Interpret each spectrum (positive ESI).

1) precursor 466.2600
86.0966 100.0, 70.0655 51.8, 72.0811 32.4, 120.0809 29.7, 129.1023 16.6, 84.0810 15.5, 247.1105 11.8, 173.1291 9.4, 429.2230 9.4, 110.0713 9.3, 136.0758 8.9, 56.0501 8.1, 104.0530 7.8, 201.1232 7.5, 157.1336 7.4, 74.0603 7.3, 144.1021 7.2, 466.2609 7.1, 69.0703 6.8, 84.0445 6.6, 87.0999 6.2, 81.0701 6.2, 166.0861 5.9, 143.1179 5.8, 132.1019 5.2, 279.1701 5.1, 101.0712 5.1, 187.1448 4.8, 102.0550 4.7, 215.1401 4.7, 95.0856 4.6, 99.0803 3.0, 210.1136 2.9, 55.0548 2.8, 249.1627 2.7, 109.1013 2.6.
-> Small ions: 120.0809 C8H10N+, 101.0712 C4H9N2O+, 86.0966 C5H12N+, 84.0810 C5H10N+, 84.0445 C4H6NO+, 81.0701 C6H9+, 74.0603 C3H8NO+, 72.0811 C4H10N+, 70.0655 C4H8N+, 69.0703 C5H9+, 56.0501 C3H6N+. Eluted at 2.4 min.

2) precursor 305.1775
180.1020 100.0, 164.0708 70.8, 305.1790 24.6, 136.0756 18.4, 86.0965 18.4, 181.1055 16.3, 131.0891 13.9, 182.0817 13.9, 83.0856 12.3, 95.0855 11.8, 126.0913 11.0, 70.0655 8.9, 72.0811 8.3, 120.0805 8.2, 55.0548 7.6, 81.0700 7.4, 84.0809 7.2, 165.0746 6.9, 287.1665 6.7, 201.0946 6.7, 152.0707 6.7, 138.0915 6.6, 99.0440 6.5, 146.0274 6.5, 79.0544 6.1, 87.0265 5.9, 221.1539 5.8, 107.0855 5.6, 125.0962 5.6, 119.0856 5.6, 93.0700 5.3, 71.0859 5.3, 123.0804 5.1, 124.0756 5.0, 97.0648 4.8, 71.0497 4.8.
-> Small ions: 120.0805 C8H10N+, 119.0856 C9H11+, 107.0855 C8H11+, 95.0855 C7H11+, 93.0700 C7H9+, 86.0965 C5H12N+, 84.0809 C5H10N+, 83.0856 C6H11+, 81.0700 C6H9+, 79.0544 C6H7+, 72.0811 C4H10N+, 71.0859 C5H11+, 70.0655 C4H8N+, 55.0548 C4H7+. Eluted at 2.4 min.

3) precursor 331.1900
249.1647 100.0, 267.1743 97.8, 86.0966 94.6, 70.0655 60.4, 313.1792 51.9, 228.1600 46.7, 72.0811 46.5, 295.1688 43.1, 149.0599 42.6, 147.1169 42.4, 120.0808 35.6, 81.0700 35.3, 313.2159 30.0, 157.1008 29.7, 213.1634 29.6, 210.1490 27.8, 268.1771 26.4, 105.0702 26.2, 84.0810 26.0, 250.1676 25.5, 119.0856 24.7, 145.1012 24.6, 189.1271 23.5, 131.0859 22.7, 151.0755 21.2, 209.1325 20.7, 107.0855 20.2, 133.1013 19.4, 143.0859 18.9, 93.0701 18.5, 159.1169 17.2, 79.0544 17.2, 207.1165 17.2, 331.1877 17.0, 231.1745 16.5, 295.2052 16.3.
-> Precursor loses H2O to 313.1792, 2 H2O to 295.1688, CH2O2 + H2O to 267.1743. Small ions: 159.1169 C12H15+, 157.1008 C12H13+, 147.1169 C11H15+, 145.1012 C11H13+, 143.0859 C11H11+, 133.1013 C10H13+, 131.0859 C10H11+, 120.0808 C8H10N+, 119.0856 C9H11+, 107.0855 C8H11+, 105.0702 C8H9+, 93.0701 C7H9+, 86.0966 C5H12N+, 84.0810 C5H10N+, 81.0700 C6H9+, 79.0544 C6H7+, 72.0811 C4H10N+, 70.0655 C4H8N+. Eluted at 2.5 min.

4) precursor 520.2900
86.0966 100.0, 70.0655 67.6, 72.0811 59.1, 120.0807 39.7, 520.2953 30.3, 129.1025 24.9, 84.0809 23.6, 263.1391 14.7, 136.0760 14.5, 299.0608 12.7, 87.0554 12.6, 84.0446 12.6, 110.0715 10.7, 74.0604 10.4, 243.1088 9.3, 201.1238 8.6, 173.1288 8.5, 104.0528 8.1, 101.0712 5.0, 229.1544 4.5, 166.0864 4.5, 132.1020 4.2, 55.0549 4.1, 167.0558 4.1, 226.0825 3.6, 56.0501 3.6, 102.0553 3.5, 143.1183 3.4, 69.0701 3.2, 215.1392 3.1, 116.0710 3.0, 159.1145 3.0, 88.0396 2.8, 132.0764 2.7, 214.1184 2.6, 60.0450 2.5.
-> Small ions: 120.0807 C8H10N+, 87.0554 C3H7N2O+, 86.0966 C5H12N+, 84.0809 C5H10N+, 84.0446 C4H6NO+, 74.0604 C3H8NO+, 72.0811 C4H10N+, 70.0655 C4H8N+. Eluted at 2.5 min.

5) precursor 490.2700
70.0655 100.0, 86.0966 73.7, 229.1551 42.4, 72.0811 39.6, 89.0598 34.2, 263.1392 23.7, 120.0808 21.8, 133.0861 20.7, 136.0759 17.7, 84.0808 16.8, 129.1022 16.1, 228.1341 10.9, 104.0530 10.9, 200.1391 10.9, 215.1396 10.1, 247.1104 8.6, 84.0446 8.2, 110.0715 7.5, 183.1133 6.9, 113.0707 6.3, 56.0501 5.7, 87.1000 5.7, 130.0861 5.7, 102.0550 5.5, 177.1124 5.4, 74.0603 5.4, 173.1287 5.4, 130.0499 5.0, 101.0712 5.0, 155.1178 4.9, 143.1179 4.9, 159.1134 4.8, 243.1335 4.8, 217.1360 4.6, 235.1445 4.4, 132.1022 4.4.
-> Small ions: 130.0499 C5H8NO3+, 120.0808 C8H10N+, 113.0707 C5H9N2O+, 102.0550 C4H8NO2+, 101.0712 C4H9N2O+, 89.0598 C4H9O2+, 86.0966 C5H12N+, 84.0808 C5H10N+, 84.0446 C4H6NO+, 74.0603 C3H8NO+, 72.0811 C4H10N+, 70.0655 C4H8N+, 56.0501 C3H6N+. Eluted at 2.4 min.

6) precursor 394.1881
86.0966 100.0, 231.1747 64.2 C16H23O+, 200.1395 60.3, 120.0809 42.2, 70.0656 34.6, 213.1641 32.2 C16H21+, 313.1466 27.4, 166.0863 17.7 C9H12NO2+, 72.0812 14.7, 129.1024 13.0, 183.1134 12.9, 234.1244 12.8 C14H18O3+•, 84.0810 11.7, 143.1181 11.6, 232.1774 11.2, 155.1185 10.8, 104.0528 10.6, 228.1349 10.4, 136.0760 9.4, 331.1579 7.7, 201.1427 7.4, 141.1024 7.2, 110.0714 7.1, 263.1407 7.1, 229.1186 6.2, 130.0652 5.9, 214.1666 5.8, 74.0604 5.6, 295.1359 5.6, 201.1233 5.5, 314.1488 5.4, 87.0556 4.9, 87.0999 4.8, 217.0973 4.8, 193.0973 4.8, 56.0501 4.7.
-> Tentative composition C20H28NO7+. A better scan would help confirm this. Estimated probability 0.55. Eluted at 2.4 min.

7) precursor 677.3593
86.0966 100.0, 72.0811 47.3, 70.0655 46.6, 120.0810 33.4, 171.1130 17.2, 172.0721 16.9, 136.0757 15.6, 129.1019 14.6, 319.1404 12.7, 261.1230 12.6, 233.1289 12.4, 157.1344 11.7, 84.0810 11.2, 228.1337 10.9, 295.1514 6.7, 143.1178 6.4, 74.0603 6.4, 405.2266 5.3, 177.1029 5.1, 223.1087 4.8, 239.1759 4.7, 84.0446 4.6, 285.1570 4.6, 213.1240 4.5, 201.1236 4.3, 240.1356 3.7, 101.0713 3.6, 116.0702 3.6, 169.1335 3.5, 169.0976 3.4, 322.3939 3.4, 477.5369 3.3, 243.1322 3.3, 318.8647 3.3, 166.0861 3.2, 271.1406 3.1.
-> Small ions: 157.1344 C8H17N2O+, 120.0810 C8H10N+, 86.0966 C5H12N+, 84.0810 C5H10N+, 74.0603 C3H8NO+, 72.0811 C4H10N+, 70.0655 C4H8N+. Eluted at 2.4 min.

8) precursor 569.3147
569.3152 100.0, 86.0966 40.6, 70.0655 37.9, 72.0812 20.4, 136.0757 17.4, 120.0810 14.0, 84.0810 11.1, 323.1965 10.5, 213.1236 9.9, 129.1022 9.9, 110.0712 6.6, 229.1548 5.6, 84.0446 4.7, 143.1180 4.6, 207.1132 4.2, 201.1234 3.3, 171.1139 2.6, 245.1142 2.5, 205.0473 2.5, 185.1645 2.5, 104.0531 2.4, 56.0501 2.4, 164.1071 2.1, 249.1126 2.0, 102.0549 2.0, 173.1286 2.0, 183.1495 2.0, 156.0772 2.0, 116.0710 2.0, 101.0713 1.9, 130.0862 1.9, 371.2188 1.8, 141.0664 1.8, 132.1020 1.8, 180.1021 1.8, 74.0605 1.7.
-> Small ions: 120.0810 C8H10N+, 102.0549 C4H8NO2+, 86.0966 C5H12N+, 84.0810 C5H10N+, 84.0446 C4H6NO+, 72.0812 C4H10N+, 70.0655 C4H8N+, 56.0501 C3H6N+. Eluted at 2.5 min.

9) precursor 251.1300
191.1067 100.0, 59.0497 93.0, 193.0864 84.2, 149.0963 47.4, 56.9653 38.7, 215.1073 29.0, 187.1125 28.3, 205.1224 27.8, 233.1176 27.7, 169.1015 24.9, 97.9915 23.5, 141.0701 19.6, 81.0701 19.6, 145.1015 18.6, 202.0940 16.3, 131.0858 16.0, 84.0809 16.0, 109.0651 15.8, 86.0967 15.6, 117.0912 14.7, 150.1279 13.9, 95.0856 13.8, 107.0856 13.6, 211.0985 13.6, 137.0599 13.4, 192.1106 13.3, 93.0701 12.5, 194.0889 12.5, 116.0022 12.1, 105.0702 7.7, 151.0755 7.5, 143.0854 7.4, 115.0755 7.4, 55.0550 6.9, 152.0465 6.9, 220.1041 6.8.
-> Small ions: 150.1279 C10H16N+, 145.1015 C11H13+, 143.0854 C11H11+, 131.0858 C10H11+, 107.0856 C8H11+, 105.0702 C8H9+, 95.0856 C7H11+, 93.0701 C7H9+, 86.0967 C5H12N+, 84.0809 C5H10N+, 81.0701 C6H9+, 59.0497 C3H7O+, 55.0550 C4H7+. Eluted at 2.4 min.

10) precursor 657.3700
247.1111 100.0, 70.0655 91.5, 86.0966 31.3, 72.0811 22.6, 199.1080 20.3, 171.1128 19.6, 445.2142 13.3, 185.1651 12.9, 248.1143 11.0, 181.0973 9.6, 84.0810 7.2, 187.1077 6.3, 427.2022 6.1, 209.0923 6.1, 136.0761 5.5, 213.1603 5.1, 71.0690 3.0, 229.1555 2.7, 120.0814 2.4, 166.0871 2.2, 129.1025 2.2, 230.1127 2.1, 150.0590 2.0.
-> Small ions: 86.0966 C5H12N+, 84.0810 C5H10N+, 72.0811 C4H10N+, 70.0655 C4H8N+. Eluted at 2.5 min.

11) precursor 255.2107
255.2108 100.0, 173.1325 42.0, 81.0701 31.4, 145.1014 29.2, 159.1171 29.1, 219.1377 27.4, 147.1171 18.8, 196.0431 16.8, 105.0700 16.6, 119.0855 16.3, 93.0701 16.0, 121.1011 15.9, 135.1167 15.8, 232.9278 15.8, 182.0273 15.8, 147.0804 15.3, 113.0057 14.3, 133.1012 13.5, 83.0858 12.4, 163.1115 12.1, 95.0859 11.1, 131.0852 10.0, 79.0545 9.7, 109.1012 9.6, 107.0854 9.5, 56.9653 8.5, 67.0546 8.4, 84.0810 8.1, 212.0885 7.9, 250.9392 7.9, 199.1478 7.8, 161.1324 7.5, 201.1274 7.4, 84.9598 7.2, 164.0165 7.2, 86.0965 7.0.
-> Precursor loses C4H8 to 199.1478. Small ions: 173.1325 C13H17+, 161.1324 C12H17+, 159.1171 C12H15+, 147.1171 C11H15+, 145.1014 C11H13+, 135.1167 C10H15+, 133.1012 C10H13+, 131.0852 C10H11+, 121.1011 C9H13+, 119.0855 C9H11+, 109.1012 C8H13+, 107.0854 C8H11+, 105.0700 C8H9+, 95.0859 C7H11+, 93.0701 C7H9+, 83.0858 C6H11+, 81.0701 C6H9+, 79.0545 C6H7+, 67.0546 C5H7+. Eluted at 2.4 min.

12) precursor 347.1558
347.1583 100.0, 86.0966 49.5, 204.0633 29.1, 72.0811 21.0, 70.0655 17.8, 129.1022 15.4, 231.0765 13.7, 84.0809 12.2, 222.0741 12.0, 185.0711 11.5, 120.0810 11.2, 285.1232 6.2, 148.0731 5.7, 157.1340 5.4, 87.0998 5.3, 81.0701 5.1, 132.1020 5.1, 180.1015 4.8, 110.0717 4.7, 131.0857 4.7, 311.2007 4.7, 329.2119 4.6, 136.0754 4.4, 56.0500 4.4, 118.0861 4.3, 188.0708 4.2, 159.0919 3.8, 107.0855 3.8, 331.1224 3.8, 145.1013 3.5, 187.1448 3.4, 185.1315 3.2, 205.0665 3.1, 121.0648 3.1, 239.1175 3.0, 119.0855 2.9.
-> Small ions: 145.1013 C11H13+, 131.0857 C10H11+, 120.0810 C8H10N+, 119.0855 C9H11+, 118.0861 C5H12NO2+, 107.0855 C8H11+, 86.0966 C5H12N+, 84.0809 C5H10N+, 81.0701 C6H9+, 72.0811 C4H10N+, 70.0655 C4H8N+, 56.0500 C3H6N+. Eluted at 2.4 min.

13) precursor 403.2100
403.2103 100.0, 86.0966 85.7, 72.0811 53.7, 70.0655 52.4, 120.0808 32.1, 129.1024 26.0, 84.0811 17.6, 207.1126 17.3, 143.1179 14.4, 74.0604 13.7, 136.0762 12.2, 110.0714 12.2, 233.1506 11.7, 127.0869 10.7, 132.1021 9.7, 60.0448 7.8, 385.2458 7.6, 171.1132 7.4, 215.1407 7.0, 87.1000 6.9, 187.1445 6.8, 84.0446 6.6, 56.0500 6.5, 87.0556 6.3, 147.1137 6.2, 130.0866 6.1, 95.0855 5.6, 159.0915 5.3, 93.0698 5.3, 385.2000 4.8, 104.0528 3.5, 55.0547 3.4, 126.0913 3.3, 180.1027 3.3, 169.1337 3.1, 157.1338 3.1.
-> Tentative formulas, best first: C19H27N6O4+ 0.14. Small ions: 159.0915 C10H11N2+, 136.0762 C8H10NO+, 120.0808 C8H10N+, 95.0855 C7H11+, 93.0698 C7H9+, 87.0556 C3H7N2O+, 86.0966 C5H12N+, 84.0811 C5H10N+, 84.0446 C4H6NO+, 74.0604 C3H8NO+, 72.0811 C4H10N+, 70.0655 C4H8N+, 60.0448 C2H6NO+, 56.0500 C3H6N+. Eluted at 2.4 min.

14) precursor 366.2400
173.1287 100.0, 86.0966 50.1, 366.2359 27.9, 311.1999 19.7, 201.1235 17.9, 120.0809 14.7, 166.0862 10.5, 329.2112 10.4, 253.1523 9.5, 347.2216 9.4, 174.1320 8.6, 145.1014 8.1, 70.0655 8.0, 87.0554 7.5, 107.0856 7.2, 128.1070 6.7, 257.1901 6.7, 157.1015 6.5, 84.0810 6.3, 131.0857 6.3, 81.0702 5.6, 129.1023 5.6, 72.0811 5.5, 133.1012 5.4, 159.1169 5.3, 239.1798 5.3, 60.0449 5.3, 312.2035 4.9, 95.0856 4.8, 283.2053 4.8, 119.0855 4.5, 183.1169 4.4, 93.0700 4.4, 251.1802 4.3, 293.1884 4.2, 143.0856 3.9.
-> Small ions: 159.1169 C12H15+, 157.1015 C12H13+, 145.1014 C11H13+, 133.1012 C10H13+, 131.0857 C10H11+, 120.0809 C8H10N+, 107.0856 C8H11+, 87.0554 C3H7N2O+, 86.0966 C5H12N+, 84.0810 C5H10N+, 81.0702 C6H9+, 72.0811 C4H10N+, 70.0655 C4H8N+, 60.0449 C2H6NO+. Eluted at 2.4 min.

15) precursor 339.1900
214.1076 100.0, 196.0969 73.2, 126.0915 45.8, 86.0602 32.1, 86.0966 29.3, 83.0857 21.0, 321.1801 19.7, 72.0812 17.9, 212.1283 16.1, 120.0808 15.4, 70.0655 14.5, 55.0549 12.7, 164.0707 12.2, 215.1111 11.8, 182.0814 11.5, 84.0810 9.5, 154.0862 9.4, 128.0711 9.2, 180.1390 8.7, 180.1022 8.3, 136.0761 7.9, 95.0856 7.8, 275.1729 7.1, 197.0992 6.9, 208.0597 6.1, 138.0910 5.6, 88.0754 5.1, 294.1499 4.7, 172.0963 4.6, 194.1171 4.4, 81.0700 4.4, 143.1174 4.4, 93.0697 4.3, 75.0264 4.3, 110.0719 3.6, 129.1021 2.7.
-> Tentative formulas, best first: C17H27N2O5+ 0.76. If right, neutral C17H26N2O5, [M+H]+. Under C17H27N2O5+: peaks explained: 321.1801 C17H25N2O4+, 214.1076 C10H16NO4+, 212.1283 C11H18NO3+, 208.0597 C10H10NO4+, 196.0969 C10H14NO3+, 194.1171 C11H16NO2+, 182.0814 C9H12NO3+, 180.1390 C11H18NO+, 180.1022 C10H14NO2+, 172.0963 C8H14NO3+, 164.0707 C9H10NO2+, 154.0862 C8H12NO2+, 143.1174 C7H15N2O+, 138.0910 C8H12NO+, 136.0761 C8H10NO+, 128.0711 C6H10NO2+, 126.0915 C7H12NO+, 120.0808 C8H10N+, 95.0856 C7H11+, 93.0697 C7H9+, 88.0754 C4H10NO+, 86.0966 C5H12N+, 86.0602 C4H8NO+, 84.0810 C5H10N+, 83.0857 C6H11+, 81.0700 C6H9+, 72.0812 C4H10N+, 70.0655 C4H8N+, 55.0549 C4H7+. Precursor loses H2O to 321.1801. Eluted at 2.4 min.

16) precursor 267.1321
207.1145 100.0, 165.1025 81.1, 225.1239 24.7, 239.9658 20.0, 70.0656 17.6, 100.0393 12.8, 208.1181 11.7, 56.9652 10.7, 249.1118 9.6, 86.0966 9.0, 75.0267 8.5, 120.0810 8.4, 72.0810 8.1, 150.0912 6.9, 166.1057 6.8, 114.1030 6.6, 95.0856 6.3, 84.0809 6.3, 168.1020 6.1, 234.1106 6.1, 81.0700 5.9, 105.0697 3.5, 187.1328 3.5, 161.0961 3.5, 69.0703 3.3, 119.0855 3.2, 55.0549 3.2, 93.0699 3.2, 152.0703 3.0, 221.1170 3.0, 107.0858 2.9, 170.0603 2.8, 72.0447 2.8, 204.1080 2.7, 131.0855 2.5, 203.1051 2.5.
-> Tentative composition C13H19N2O4+. A better scan would help confirm this. Eluted at 2.4 min.

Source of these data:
Sample origin: Rattus norvegicus
Mass spectrometer: Q Exactive
Sample metadata: material: feces
Data set: ONR RatStudy
Accession: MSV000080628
